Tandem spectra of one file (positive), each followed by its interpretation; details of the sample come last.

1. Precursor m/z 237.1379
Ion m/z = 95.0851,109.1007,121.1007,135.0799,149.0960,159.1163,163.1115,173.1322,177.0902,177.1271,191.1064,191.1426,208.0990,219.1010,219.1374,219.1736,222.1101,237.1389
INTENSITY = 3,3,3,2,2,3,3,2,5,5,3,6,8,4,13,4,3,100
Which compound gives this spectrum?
Small ions: 173.1322 C13H17+. RT 6.8 min.

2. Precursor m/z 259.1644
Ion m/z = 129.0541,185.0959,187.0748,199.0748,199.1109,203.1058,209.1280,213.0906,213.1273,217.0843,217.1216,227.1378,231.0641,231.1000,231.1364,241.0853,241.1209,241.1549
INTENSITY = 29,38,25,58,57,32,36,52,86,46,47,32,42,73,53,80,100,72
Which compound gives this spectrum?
Precursor loses H2O to 241.1549, CH4O to 227.1378. Small ions: 129.0541 C6H9O3+. RT 4.7 min.

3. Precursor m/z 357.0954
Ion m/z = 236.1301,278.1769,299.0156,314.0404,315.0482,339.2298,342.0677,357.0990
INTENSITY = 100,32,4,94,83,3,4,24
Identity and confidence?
Best ion formula, uncertain: C19H22BrN2+. Confidence 0.61. RT 10.2 min.
Peak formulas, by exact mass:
- 357.0990 precursor
- 315.0482 C16H16BrN2+ loss of C3H6
- 314.0404 C16H15BrN2+•
- 278.1769 C19H22N2+•
- 236.1301 C16H16N2+•

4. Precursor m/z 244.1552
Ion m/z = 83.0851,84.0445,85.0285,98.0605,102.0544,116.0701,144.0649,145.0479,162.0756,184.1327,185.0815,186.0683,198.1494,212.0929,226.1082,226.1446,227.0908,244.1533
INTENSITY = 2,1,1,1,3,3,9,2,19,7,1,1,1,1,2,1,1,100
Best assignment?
Small ions: 162.0756 C6H12NO4+, 144.0649 C6H10NO3+, 116.0701 C5H10NO2+, 102.0544 C4H8NO2+, 85.0285 C4H5O2+, 83.0851 C6H11+. RT 2.0 min.

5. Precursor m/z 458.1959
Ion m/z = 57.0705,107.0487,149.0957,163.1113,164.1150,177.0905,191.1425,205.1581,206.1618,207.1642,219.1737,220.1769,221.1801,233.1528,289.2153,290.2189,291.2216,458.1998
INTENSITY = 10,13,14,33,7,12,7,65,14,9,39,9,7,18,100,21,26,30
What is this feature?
Small ions: 163.1113 C11H15O+, 149.0957 C10H13O+, 107.0487 C7H7O+. RT 10.5 min.

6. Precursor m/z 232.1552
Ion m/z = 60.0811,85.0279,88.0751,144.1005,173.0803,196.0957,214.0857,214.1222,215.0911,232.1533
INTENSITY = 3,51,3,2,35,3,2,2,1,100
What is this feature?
Small ions: 173.0803 C8H13O4+, 88.0751 C4H10NO+, 85.0279 C4H5O2+. Often a marker: 85.0279 (the acylcarnitine marker); isomers are possible. RT 1.8 min.

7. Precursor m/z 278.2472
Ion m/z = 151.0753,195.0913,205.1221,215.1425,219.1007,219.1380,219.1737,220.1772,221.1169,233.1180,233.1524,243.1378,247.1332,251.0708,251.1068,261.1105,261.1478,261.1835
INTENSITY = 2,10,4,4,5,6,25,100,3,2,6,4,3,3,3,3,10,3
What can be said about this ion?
Composition C18H32NO+; not identified further. A better scan would help confirm this. Much of the strong signal is not assigned to this ion. RT 6.2 min.

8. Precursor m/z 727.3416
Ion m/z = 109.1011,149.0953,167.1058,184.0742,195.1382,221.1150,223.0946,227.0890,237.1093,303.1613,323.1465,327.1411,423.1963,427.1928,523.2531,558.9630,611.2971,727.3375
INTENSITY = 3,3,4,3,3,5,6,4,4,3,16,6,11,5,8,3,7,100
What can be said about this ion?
Small ions: 149.0953 C10H13O+, 109.1011 C8H13+. RT 9.3 min.

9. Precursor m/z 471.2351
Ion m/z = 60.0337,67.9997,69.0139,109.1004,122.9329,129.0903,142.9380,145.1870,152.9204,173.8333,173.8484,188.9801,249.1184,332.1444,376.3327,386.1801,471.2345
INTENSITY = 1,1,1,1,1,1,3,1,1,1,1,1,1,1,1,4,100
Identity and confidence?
Small ions: 129.0903 C7H13O2+, 109.1004 C8H13+. RT 11.5 min.

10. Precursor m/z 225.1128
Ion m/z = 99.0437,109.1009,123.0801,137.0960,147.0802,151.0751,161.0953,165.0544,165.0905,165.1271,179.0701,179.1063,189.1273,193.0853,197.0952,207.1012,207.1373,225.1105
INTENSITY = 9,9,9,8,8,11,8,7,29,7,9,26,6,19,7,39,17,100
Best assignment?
Precursor loses H2O to 207.1012, CH2O2 to 179.1063, C2H6O to 179.0701. Small ions: 165.1271 C11H17O+, 165.0905 C10H13O2+, 151.0751 C9H11O2+, 137.0960 C9H13O+, 123.0801 C8H11O+, 109.1009 C8H13+, 99.0437 C5H7O2+. RT 4.7 min.

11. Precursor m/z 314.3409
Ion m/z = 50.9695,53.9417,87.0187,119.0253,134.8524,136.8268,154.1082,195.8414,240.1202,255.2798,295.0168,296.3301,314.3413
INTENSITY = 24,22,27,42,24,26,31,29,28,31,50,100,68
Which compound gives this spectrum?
Best ion formula, uncertain: C20H44NO+. RT 9.4 min.

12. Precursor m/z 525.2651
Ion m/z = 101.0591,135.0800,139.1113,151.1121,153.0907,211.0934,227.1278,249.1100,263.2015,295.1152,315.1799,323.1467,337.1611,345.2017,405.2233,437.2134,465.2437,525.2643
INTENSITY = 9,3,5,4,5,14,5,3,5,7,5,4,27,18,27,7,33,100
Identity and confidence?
Precursor loses C2H4O2 to 465.2437, C6H12O6 to 345.2017. Small ions: 153.0907 C9H13O2+, 139.1113 C9H15O+, 135.0800 C9H11O+, 101.0591 C5H9O2+. RT 8.7 min.

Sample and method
Source given for the study: environmental samples
Mass spectrometer: LTQ Orbitrap Elite
Study design: Coastal water and aerosol samples were collected near a sewage-polluted river mouth and at a reference site to test whether coastal water pollution transfers to air in sea spray aerosol. Non-targeted LC-MS/MS was used to find chemical links between polluted water and aerosol.
Material: sea spray aerosol on filter
Data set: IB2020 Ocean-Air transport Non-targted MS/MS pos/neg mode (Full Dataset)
